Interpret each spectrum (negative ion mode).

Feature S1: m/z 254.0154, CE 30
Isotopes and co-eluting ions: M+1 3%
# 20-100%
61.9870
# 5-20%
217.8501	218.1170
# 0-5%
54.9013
Reads as inorganic or metal-containing ion. Confidence 0.65. Retention 843 s.

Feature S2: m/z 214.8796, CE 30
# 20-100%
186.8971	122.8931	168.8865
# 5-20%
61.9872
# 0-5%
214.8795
Reads as inorganic or metal-containing ion. Confidence 0.80. Retention 843 s.

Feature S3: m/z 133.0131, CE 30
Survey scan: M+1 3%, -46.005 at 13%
# 20-100%
115.0024 [C4H3O4- (H2O lost)]	71.0126 [C3H3O2- (CH2O3 lost)]	133.0133 [precursor]
# 5-20%
108.9014
Composition C4H5O5-; not identified further. This scan alone may not settle the call. Confidence 0.94. Retention 845 s.

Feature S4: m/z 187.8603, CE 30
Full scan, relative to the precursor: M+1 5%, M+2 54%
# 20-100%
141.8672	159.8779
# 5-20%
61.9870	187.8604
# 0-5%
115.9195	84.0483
Reads as inorganic or metal-containing ion. Confidence 0.80. Retention 846 s.

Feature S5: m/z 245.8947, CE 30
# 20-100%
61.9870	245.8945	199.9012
Reads as inorganic or metal-containing ion. Confidence 0.65. Retention 845 s.

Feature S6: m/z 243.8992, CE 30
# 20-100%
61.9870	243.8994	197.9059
Reads as inorganic or metal-containing ion. This scan alone may not settle the call. Confidence 0.78. Retention 845 s.

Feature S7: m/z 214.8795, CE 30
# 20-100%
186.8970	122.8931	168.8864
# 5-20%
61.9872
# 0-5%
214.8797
Reads as inorganic or metal-containing ion. Confidence 0.80. Retention 847 s.

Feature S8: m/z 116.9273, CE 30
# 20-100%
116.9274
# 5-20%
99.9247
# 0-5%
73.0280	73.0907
Reads as inorganic or metal-containing ion. This scan alone may not settle the call. Confidence 0.78. Retention 841 s.

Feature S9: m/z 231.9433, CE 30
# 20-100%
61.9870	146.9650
Reads as inorganic or metal-containing ion. Confidence 0.80. Retention 846 s.

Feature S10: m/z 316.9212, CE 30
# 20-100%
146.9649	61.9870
Reads as inorganic or metal-containing ion. Confidence 0.65. Retention 846 s.

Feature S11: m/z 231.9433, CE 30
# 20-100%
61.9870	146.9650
Reads as inorganic or metal-containing ion. Confidence 0.80. Retention 843 s.

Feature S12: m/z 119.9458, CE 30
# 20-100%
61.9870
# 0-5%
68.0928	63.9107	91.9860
Reads as inorganic or metal-containing ion. Confidence 0.65. Retention 846 s.

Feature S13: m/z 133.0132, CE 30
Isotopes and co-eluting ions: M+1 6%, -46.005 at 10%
# 20-100%
115.0022 [C4H3O4- (H2O lost)]	71.0128 [C3H3O2- (CH2O3 lost)]	133.0134 [precursor]
# 5-20%
98.9627
Composition C4H5O5-; not identified further. This scan alone may not settle the call. Confidence 0.93. Retention 842 s.

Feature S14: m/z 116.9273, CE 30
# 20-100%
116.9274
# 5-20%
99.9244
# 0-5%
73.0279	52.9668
Reads as inorganic or metal-containing ion. This scan alone may not settle the call. Confidence 0.76. Retention 844 s.

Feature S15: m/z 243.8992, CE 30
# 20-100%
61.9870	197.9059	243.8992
Reads as inorganic or metal-containing ion. This scan alone may not settle the call. Confidence 0.78. Retention 841 s.

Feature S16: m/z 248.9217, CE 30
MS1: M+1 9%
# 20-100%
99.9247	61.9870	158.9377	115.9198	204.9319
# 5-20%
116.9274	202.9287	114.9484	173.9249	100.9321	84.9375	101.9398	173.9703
Reads as inorganic or metal-containing ion. Confidence 0.80. Retention 845 s.

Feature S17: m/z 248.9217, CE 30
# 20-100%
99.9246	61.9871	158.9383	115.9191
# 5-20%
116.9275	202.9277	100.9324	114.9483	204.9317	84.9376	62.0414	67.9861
Reads as inorganic or metal-containing ion. Confidence 0.80. Retention 840 s.

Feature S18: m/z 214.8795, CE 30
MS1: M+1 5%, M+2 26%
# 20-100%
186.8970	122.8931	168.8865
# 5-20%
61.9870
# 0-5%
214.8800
Reads as inorganic or metal-containing ion. Confidence 0.80. Retention 840 s.

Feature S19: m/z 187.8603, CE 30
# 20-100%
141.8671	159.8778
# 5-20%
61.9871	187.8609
Reads as inorganic or metal-containing ion. Confidence 0.80. Retention 842 s.

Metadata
Species: Arabidopsis thaliana
MS platform: Thermo Q Exactive HF hybrid Orbitrap
Sample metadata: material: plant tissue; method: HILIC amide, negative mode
Title: Arabidopsis Nit1 knockout metabolomics
Repository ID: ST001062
